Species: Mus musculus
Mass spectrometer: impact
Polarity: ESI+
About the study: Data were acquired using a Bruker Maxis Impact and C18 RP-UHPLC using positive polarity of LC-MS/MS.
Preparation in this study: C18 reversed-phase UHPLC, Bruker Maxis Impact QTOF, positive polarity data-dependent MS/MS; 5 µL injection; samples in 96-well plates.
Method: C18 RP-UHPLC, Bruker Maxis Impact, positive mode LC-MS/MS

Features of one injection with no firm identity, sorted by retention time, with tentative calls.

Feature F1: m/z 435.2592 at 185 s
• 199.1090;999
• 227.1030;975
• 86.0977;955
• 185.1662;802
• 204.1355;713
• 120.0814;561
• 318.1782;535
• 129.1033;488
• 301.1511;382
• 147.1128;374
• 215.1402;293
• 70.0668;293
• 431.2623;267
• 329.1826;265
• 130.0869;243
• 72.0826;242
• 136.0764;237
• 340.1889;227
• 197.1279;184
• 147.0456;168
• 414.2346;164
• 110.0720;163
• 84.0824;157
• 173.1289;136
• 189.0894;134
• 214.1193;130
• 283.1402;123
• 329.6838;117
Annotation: Fragments with one fitting formula: 147.1128 C6H15N2O2+, 130.0869 C6H12NO2+, 86.0977 C5H12N+. Often a marker: 86.0977 (leucine or isoleucine immonium); isomers are possible.

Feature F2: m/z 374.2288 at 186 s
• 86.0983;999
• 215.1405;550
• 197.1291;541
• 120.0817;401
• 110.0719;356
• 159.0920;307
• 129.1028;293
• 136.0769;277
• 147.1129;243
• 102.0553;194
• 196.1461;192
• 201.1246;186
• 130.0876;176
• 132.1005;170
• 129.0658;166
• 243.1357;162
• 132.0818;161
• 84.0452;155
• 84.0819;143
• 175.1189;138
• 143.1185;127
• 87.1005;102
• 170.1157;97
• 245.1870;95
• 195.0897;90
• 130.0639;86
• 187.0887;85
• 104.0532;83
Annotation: Ion formula probably C17H32N3O6+. Confidence 0.65.
Annotated peaks: m/z 84.0452 C4H6NO+; m/z 84.0819 C5H10N+; m/z 102.0553 C4H8NO2+; m/z 110.0719 C5H8N3+; m/z 129.0658 C5H9N2O2+; m/z 130.0876 C6H12NO2+; m/z 132.0818 C9H10N+; m/z 143.1185 C7H15N2O+; m/z 147.1129 C6H15N2O2+; m/z 159.0920 C10H11N2+; m/z 196.1461 C10H18N3O+; m/z 197.1291 C10H17N2O2+; m/z 201.1246 C9H17N2O3+; m/z 215.1405 C10H19N2O3+; m/z 243.1357 C11H19N2O4+; m/z 245.1870 C12H25N2O3+

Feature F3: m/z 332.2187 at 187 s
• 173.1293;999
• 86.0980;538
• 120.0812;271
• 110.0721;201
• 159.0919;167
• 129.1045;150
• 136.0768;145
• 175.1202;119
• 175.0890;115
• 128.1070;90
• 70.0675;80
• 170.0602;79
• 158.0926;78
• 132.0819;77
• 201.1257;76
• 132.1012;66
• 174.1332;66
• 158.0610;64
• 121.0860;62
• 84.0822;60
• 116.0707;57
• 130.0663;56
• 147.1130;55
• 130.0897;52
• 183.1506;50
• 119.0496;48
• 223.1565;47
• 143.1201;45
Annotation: Ion formula probably C15H30N3O5+. Confidence 0.68.
Structure candidates for C15H29N3O5 [M+H]+, most likely first: Ser-Leu-Leu, CC(C)CC(NC(=O)C(CC(C)C)NC(=O)C(N)CO)C(=O)O: 15%; Ser-Ile-Ile, CCC(C)C(NC(=O)C(NC(=O)C(N)CO)C(C)CC)C(=O)O: 4%; Thr-Val-Leu, CC(C)CC(NC(=O)C(NC(=O)C(N)C(C)O)C(C)C)C(=O)O: 4%; Ser-Ile-Leu, CCC(C)C(NC(=O)C(N)CO)C(=O)NC(CC(C)C)C(=O)O: 4%; Ser-Leu-Ile, CCC(C)C(NC(=O)C(CC(C)C)NC(=O)C(N)CO)C(=O)O: 3%; none of these: 70%
Annotated peaks: m/z 110.0721 C5H8N3+; m/z 116.0707 C5H10NO2+; m/z 119.0496 C8H7O+; m/z 128.1070 C7H14NO+; m/z 130.0663 C9H8N+; m/z 132.0819 C9H10N+; m/z 147.1130 C6H15N2O2+; m/z 158.0610 C10H8NO+; m/z 158.0926 C6H12N3O2+; m/z 159.0919 C10H11N2+; m/z 170.0602 C11H8NO+; m/z 173.1293 C8H17N2O2+; m/z 183.1506 C10H19N2O+

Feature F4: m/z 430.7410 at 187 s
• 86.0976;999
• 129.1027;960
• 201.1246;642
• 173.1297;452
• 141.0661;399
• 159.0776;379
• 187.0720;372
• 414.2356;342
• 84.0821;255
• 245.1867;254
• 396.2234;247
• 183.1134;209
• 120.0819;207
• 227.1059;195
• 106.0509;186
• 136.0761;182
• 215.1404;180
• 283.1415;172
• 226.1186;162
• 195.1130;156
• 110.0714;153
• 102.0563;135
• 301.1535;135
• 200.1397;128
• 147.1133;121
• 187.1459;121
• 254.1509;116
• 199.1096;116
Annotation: Fragments with one fitting formula: 147.1133 C6H15N2O2+, 141.0661 C6H9N2O2+, 110.0714 C5H8N3+, 106.0509 C3H8NO3+, 102.0563 C4H8NO2+, 86.0976 C5H12N+, 84.0821 C5H10N+. Often a marker: 110.0714 (histidine immonium), 86.0976 (leucine or isoleucine immonium), 84.0821 (lysine or pipecolate immonium); isomers are possible.

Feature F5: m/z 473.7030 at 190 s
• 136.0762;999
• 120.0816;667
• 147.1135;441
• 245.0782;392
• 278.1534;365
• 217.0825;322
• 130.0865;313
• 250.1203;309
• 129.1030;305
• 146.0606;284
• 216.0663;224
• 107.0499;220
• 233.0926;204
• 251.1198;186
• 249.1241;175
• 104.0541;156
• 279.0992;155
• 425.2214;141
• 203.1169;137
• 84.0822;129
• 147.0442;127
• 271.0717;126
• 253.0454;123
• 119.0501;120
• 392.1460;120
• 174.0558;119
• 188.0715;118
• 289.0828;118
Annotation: Fragments with one fitting formula: 147.1135 C6H15N2O2+, 107.0499 C7H7O+.

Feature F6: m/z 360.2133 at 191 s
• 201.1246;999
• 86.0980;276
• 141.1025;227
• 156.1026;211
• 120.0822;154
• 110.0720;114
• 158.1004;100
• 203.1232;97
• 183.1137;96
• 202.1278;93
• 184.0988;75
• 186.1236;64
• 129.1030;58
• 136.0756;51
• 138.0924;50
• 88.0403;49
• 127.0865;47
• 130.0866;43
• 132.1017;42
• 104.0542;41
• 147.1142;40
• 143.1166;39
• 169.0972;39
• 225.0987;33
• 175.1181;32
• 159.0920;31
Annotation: Tentatively Asp-Leu-Ile, CCC(C)C(NC(=O)C(CC(C)C)NC(=O)C(N)CC(=O)O)C(=O)O or a related isomer (C16H29N3O6, [M+H]+). Class: Polypeptides. Confidence 0.50.
Annotated peaks: m/z 88.0403 C3H6NO2+; m/z 110.0720 C5H8N3+; m/z 127.0865 C6H11N2O+; m/z 130.0866 C6H12NO2+; m/z 132.1017 C6H14NO2+; m/z 138.0924 C8H12NO+; m/z 141.1025 C7H13N2O+; m/z 156.1026 C8H14NO2+; m/z 183.1137 C9H15N2O2+; m/z 186.1236 C8H16N3O2+; m/z 201.1246 C9H17N2O3+

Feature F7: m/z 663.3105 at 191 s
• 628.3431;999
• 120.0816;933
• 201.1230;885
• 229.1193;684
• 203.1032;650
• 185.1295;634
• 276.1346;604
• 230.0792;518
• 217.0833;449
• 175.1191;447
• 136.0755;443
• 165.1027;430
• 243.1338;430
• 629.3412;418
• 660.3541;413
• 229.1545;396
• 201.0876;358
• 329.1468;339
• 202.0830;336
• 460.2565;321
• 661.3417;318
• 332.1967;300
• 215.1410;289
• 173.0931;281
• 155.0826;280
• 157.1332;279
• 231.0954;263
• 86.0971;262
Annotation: Fragments with one fitting formula: 86.0971 C5H12N+. Often a marker: 86.0971 (leucine or isoleucine immonium); isomers are possible.

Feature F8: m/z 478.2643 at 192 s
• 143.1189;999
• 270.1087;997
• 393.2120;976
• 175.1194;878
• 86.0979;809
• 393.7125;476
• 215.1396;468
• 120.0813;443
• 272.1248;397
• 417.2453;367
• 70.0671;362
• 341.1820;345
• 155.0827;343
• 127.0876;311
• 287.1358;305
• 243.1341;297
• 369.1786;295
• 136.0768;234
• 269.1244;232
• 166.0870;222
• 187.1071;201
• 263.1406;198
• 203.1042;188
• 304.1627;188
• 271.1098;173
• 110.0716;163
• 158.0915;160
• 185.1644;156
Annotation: C21H37N5NaO6+; most likely C21H37N5O6 as [M+Na]+. No structure assigned. This ion alone may not settle the call. Confidence 0.87.
Annotated peaks: m/z 110.0716 C5H8N3+; m/z 127.0876 C6H11N2O+; m/z 143.1189 C7H15N2O+; m/z 155.0827 C7H11N2O2+; m/z 158.0915 C4H13N3NaO2+; m/z 166.0870 C9H12NO2+; m/z 215.1396 C10H19N2O3+; m/z 263.1406 C14H19N2O3+; m/z 272.1248 C11H18N3O5+; m/z 287.1358 C11H19N4O5+; m/z 304.1627 C11H22N5O5+; m/z 393.2120 C17H30N4NaO5+ (loss of C4H7NO)

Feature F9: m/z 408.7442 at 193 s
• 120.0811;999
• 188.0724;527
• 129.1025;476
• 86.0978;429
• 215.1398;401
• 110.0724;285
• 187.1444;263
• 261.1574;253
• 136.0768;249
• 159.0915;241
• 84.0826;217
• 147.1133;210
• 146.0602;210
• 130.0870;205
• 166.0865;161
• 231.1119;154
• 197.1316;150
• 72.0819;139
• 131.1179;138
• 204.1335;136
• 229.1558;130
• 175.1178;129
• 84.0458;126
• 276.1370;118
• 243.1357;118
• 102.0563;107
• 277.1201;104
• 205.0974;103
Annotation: Fragments with one fitting formula: 147.1133 C6H15N2O2+, 130.0870 C6H12NO2+, 102.0563 C4H8NO2+, 72.0819 C4H10N+.

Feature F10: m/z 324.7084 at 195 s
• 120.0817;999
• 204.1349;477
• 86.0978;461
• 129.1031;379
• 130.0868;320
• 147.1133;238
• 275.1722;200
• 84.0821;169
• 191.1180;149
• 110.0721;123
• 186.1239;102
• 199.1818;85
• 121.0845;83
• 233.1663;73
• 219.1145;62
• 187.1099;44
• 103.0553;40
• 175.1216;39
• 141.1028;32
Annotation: Fragments with one fitting formula: 84.0821 C5H10N+. Often a marker: 84.0821 (lysine or pipecolate immonium); isomers are possible.

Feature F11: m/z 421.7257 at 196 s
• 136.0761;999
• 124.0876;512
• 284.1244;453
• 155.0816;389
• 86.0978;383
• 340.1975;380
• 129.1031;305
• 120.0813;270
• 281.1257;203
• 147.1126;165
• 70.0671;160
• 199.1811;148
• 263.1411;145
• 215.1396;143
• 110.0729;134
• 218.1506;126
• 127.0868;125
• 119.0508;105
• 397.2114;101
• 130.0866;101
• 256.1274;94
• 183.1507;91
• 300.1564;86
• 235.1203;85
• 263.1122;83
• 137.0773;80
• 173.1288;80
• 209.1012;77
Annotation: Fragments with one fitting formula: 147.1126 C6H15N2O2+.

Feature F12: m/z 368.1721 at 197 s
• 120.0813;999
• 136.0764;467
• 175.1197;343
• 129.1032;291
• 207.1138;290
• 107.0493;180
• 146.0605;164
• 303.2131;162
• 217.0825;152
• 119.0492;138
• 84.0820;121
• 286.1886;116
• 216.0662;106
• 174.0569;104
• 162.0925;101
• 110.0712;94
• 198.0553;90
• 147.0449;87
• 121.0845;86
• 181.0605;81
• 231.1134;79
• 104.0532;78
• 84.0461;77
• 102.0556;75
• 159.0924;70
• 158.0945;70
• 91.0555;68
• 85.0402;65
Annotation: Fragments with one fitting formula: 159.0924 C10H11N2+, 110.0712 C5H8N3+, 102.0556 C4H8NO2+, 91.0555 C7H7+, 85.0402 C3H5N2O+, 84.0820 C5H10N+.

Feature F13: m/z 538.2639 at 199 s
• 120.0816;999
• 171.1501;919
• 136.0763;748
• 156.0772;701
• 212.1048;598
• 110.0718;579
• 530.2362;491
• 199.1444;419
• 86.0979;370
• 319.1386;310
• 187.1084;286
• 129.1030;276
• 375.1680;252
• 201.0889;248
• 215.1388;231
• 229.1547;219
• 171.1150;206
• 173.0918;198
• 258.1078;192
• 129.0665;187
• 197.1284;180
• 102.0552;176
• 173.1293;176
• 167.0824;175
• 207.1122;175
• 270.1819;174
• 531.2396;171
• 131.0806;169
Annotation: Fragments with one fitting formula: 156.0772 C6H10N3O2+, 129.0665 C5H9N2O2+, 110.0718 C5H8N3+, 102.0552 C4H8NO2+. Often a marker: 110.0718 (histidine immonium); isomers are possible.

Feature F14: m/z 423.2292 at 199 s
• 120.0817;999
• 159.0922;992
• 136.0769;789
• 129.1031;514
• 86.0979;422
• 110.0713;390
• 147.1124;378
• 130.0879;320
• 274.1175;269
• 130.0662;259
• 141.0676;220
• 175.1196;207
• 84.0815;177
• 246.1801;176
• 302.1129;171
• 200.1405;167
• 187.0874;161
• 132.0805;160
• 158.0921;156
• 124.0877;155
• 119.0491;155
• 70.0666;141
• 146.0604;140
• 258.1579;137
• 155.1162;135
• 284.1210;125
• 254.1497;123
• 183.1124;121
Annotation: Fragments with one fitting formula: 159.0922 C10H11N2+, 130.0662 C9H8N+, 110.0713 C5H8N3+, 84.0815 C5H10N+. Often a marker: 159.0922 (tryptophan immonium), 130.0662 (indole methylene), 110.0713 (histidine immonium); isomers are possible.

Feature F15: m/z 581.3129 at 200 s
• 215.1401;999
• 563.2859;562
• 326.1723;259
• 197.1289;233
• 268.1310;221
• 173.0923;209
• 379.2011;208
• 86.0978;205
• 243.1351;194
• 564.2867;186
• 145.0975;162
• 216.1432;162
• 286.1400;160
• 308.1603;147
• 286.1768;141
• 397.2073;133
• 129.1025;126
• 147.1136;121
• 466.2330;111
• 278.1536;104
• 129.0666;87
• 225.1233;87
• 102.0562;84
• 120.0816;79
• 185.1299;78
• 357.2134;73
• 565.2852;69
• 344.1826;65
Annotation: Fragments with one fitting formula: 173.0923 C7H13N2O3+, 147.1136 C6H15N2O2+, 145.0975 C6H13N2O2+, 129.0666 C5H9N2O2+, 102.0562 C4H8NO2+.

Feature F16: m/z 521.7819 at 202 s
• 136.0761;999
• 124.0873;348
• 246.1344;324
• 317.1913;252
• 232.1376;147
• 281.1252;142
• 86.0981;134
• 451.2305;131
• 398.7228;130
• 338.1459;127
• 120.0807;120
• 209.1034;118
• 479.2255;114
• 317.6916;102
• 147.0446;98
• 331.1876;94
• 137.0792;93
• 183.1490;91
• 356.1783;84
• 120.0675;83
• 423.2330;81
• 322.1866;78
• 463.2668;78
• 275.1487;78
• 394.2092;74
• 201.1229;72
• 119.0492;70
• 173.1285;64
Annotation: Fragments with one fitting formula: 124.0873 C6H10N3+.

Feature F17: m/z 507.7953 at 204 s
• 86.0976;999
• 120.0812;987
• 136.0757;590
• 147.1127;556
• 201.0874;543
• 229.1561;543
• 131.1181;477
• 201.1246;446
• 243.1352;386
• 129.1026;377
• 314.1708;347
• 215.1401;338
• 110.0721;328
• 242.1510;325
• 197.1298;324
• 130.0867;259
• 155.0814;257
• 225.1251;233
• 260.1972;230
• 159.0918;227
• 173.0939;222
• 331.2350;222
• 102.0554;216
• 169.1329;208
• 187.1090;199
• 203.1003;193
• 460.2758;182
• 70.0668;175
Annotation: Fragments with one fitting formula: 159.0918 C10H11N2+, 147.1127 C6H15N2O2+, 102.0554 C4H8NO2+, 86.0976 C5H12N+. Often a marker: 159.0918 (tryptophan immonium), 86.0976 (leucine or isoleucine immonium); isomers are possible.

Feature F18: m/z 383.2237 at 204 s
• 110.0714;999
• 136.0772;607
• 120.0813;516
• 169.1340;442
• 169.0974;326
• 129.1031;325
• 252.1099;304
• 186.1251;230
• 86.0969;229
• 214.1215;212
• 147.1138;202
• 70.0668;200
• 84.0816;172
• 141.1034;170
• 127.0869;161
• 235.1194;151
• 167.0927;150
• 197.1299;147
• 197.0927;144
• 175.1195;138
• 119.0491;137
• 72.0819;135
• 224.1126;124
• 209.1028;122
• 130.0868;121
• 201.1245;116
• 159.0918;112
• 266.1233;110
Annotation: Fragments with one fitting formula: 159.0918 C10H11N2+, 141.1034 C7H13N2O+, 110.0714 C5H8N3+, 86.0969 C5H12N+, 84.0816 C5H10N+, 72.0819 C4H10N+. Often a marker: 110.0714 (histidine immonium), 86.0969 (leucine or isoleucine immonium), 84.0816 (lysine or pipecolate immonium); isomers are possible.

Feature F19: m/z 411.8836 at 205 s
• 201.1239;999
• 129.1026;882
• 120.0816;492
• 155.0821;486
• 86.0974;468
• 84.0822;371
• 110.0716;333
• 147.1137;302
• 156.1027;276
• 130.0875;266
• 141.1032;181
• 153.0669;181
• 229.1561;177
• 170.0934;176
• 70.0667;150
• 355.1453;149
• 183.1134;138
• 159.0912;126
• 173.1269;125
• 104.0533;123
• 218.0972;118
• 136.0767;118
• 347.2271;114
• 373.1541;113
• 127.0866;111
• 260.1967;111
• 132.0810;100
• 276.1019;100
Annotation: Fragments with one fitting formula: 147.1137 C6H15N2O2+, 141.1032 C7H13N2O+, 132.0810 C9H10N+, 130.0875 C6H12NO2+, 110.0716 C5H8N3+, 86.0974 C5H12N+. Often a marker: 110.0716 (histidine immonium), 86.0974 (leucine or isoleucine immonium); isomers are possible.
